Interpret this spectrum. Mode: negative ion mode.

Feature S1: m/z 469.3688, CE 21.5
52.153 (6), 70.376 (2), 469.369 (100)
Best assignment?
Best ion formula, uncertain: C31H49O3-. Another ion of the same compound would help confirm this. Retention 11.0 min.

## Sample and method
Species: Solanum lycopersicum
Instrument: Thermo Q Exactive Plus Orbitrap
Material: roots
Treatment: hypoxia (48 h waterlogging)
Extract: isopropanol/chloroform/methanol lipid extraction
Method: C30 reversed phase, negative mode
Strain: Moneymaker
Run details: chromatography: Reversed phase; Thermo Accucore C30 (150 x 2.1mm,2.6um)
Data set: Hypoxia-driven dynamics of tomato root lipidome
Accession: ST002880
